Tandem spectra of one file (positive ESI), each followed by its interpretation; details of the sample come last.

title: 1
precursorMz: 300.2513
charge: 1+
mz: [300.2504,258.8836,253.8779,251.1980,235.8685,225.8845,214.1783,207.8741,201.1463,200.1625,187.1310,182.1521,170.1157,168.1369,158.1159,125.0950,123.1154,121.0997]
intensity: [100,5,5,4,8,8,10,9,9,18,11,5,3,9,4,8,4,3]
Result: Tentative composition C17H34NO3+. Confidence 0.84. It comes off at 388 s.
Peaks: 300.2504 precursor | 251.1980 C16H27O2+ loss of CH7NO | 214.1783 C12H24NO2+ loss of C5H10O | 201.1463 C11H21O3+ loss of C6H13N | 200.1625 C11H22NO2+ loss of C6H12O | 187.1310 C10H19O3+ loss of C7H15N | 182.1521 C11H20NO+ loss of C6H14O2 | 170.1157 C9H16NO2+ loss of C8H18O | 168.1369 C10H18NO+ loss of C7H16O2 | 158.1159 C8H16NO2+ loss of C9H18O | 125.0950 C8H13O+ loss of C9H21NO2 | 123.1154 C9H15+ loss of C8H19NO3 | 121.0997 C9H13+ loss of C8H21NO3

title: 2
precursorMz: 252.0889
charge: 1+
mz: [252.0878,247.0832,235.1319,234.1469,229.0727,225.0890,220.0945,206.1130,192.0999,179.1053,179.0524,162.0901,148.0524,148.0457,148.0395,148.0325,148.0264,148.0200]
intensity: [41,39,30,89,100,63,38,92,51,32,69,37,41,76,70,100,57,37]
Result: No confident match or formula. It comes off at 365 s.

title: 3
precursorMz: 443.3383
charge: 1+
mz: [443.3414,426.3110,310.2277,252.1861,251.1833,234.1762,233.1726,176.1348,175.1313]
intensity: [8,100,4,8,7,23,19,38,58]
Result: Tentative composition C21H48NO8+. The selected precursor is its M+1 isotope peak. It comes off at 364 s.

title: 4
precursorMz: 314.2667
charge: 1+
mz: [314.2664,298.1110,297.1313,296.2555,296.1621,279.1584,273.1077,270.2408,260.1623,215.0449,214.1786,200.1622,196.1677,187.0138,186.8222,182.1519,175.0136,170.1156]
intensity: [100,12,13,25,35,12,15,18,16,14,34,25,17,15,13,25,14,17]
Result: Tentative composition C18H36NO3+. It comes off at 382 s.

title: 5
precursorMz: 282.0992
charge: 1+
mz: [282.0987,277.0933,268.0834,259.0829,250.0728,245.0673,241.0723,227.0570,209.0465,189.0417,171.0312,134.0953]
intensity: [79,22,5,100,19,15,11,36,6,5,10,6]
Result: Likely metal adduct ion. Confidence 0.72. It comes off at 369 s.

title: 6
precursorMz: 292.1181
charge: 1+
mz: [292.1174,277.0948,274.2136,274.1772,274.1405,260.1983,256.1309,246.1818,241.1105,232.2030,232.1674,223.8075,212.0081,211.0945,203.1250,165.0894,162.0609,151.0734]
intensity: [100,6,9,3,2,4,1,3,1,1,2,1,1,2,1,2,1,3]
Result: Ion formula C11H19N5NaOS+; adduct and structure open. This ion alone may not settle the call. It comes off at 368 s.

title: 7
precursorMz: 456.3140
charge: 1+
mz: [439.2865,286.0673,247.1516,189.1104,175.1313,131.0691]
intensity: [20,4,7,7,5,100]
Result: Ion C21H46NO9+, likely [M+NH4]+ of C21H42O9; structure open. Confidence 0.82. It comes off at 369 s.
Peaks: 439.2865 C21H43O9+ loss of NH3 | 247.1516 C12H23O5+ | 189.1104 C9H17O4+ | 175.1313 C9H19O3+ | 131.0691 C6H11O3+
Possible structures for C21H42O9 [M+NH4]+ (probability): 0.19 CC(O)COC(C)COC(C)COC(C)COC(C)COC(C)COC(C)C(=O)O (in silico) | 0.04 CC(O)COC(C)COC(C)COC(C)COC(C)COC(C)COCCC(=O)O | 0.77 something else

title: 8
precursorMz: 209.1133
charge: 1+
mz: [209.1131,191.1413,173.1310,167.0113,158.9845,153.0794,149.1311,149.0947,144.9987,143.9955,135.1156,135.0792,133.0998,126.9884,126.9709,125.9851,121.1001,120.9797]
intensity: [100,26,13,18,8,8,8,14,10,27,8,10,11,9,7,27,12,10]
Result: Tentative composition C10H18NaO3+. A better scan would help confirm this. It comes off at 385 s.

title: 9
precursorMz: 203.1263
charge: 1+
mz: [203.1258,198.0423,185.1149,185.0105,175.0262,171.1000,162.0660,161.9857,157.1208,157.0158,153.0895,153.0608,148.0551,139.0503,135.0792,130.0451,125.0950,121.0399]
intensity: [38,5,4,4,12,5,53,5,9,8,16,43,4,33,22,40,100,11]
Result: Tentative composition C10H19O4+. This spectrum alone may not be enough to confirm it. Some main peaks are unassigned, so the spectrum may be mixed. It comes off at 372 s.

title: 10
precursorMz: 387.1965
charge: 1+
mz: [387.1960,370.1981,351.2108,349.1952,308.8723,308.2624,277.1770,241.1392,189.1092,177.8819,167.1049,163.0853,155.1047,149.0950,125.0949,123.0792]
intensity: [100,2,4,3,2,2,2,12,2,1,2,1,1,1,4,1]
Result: Precursor loses C6H10O4 to 241.1392. Low-mass fragments fit 149.0950 C10H13O+, 125.0949 C8H13O+, 123.0792 C8H11O+. It comes off at 390 s.

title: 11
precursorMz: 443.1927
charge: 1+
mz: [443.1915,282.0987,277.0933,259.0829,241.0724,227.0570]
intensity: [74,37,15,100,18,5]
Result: Tentative formulas, best first: C23H33NaO5P+ (94% of fragment height). It comes off at 371 s.

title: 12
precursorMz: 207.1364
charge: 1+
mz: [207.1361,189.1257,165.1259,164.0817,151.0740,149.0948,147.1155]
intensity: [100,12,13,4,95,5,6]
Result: Tentative composition C13H19O2+. This spectrum alone may not be enough to confirm it. Confidence 0.84. It comes off at 386 s.
Peaks: 207.1361 precursor | 189.1257 C13H17O+ loss of H2O | 165.1259 C11H17O+ loss of C2H2O | 151.0740 C9H11O2+ loss of C4H8 | 149.0948 C10H13O+ loss of C3H6O | 147.1155 C11H15+ loss of C2H4O2

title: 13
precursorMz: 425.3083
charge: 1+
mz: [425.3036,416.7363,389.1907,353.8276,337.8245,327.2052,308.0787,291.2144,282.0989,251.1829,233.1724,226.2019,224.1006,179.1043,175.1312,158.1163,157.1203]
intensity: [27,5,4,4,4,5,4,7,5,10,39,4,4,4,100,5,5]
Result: Tentative composition C21H45O8+. This ion alone may not settle the call. Confidence 0.81. It comes off at 368 s.
Peaks: 425.3036 precursor | 291.2144 C15H31O5+ loss of C6H14O3 | 251.1829 C12H27O5+ loss of C9H18O3 | 233.1724 C12H25O4+ loss of C9H20O4 | 179.1043 C11H15O2+ | 175.1312 C9H19O3+ | 157.1203 C9H17O2+

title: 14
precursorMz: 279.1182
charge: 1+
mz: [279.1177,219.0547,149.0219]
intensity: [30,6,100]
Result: Tentative composition C13H20NaO5+. This ion alone may not settle the call. Confidence 0.81. It comes off at 381 s.
Peaks: 279.1177 precursor | 149.0219 C8H5O3+ loss of C5H15NaO2

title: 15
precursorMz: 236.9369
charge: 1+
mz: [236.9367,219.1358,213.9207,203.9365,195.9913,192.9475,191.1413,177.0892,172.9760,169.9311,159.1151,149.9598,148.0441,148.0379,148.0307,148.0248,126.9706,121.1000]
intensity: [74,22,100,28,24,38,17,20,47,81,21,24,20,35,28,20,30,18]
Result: Likely inorganic or metal-containing ion. Confidence 0.80. It comes off at 367 s.

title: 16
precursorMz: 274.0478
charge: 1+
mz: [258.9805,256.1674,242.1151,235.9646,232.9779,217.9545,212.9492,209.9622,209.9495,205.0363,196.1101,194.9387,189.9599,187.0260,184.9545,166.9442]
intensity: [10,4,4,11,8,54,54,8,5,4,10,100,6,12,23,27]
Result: Likely inorganic or metal-containing ion. Confidence 0.65. It comes off at 372 s.

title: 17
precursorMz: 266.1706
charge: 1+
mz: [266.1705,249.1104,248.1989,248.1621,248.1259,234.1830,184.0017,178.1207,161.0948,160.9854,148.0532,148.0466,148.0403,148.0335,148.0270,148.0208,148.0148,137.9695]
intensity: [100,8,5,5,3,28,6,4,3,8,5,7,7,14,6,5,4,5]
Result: Ion formula C13H25NNaO3+; adduct and structure open. This ion alone may not settle the call. It comes off at 380 s.

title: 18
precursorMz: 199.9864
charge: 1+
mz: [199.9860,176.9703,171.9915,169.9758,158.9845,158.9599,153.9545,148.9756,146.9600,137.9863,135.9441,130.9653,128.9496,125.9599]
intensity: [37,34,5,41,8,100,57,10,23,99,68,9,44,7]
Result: Likely inorganic or metal-containing ion. Confidence 0.80. It comes off at 377 s.

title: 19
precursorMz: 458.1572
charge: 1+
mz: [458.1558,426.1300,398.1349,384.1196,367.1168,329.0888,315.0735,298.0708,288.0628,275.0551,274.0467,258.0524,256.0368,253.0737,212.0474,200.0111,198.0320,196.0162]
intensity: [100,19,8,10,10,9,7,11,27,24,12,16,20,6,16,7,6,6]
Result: Precursor loses CH4O to 426.1300, C2H4O2 to 398.1349. It comes off at 371 s.

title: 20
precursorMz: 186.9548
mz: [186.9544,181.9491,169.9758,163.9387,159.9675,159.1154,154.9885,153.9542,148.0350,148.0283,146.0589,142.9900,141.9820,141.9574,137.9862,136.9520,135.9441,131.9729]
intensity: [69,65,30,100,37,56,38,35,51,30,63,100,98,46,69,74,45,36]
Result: Likely inorganic or metal-containing ion. Confidence 0.80. It comes off at 372 s.

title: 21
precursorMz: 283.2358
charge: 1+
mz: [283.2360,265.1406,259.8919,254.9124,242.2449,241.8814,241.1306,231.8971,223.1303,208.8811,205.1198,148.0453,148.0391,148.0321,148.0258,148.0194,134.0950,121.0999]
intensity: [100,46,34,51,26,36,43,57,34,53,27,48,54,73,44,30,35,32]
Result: Low-mass fragments fit 121.0999 C9H13+. It comes off at 381 s.

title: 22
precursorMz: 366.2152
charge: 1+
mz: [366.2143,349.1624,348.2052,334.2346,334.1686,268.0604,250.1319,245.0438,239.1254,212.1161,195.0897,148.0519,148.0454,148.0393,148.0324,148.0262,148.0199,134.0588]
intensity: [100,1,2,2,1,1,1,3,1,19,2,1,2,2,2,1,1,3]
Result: Tentative composition C22H28N3O2+. Confidence 0.54. It comes off at 389 s.
Peaks: 366.2143 precursor | 250.1319 C16H16N3+ loss of C6H12O2 | 212.1161 C13H14N3+ loss of C9H14O2 | 195.0897 C13H11N2+ loss of C9H17NO2 | 134.0588 C8H8NO+

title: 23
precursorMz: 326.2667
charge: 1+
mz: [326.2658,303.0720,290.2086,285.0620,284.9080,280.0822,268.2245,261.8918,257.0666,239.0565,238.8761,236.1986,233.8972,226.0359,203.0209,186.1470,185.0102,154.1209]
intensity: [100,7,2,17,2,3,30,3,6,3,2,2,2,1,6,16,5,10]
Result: Tentative composition C19H36NO3+. A better scan would help confirm this. Confidence 0.84. It comes off at 378 s.
Peaks: 326.2658 precursor | 268.2245 C16H30NO2+ loss of C3H6O | 236.1986 C15H26NO+ loss of C4H10O2 | 186.1470 C10H20NO2+ loss of C9H16O | 154.1209 C9H16NO+ loss of C10H20O2

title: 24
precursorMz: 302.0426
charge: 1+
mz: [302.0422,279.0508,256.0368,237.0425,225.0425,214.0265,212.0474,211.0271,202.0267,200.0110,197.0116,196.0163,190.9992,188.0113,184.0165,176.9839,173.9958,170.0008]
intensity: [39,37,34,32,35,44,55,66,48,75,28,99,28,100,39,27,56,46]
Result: Precursor loses CH2O2 to 256.0368, C5H8O4 to 170.0008. It comes off at 370 s.

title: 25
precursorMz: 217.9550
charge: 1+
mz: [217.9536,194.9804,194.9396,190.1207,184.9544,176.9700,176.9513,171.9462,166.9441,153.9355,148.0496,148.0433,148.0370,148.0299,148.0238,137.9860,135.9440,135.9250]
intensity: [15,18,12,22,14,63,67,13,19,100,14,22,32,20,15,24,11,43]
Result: Likely inorganic or metal-containing ion. Confidence 0.80. It comes off at 379 s.

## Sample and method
MS platform: Orbitrap Fusion
Preparation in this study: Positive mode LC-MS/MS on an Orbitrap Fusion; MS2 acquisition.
Method: positive mode, MS2, Orbitrap Fusion
Title: DOM Interlab-LCMS 2021 - lab20
Tags: Marine DOM, algal extracts, interlab study
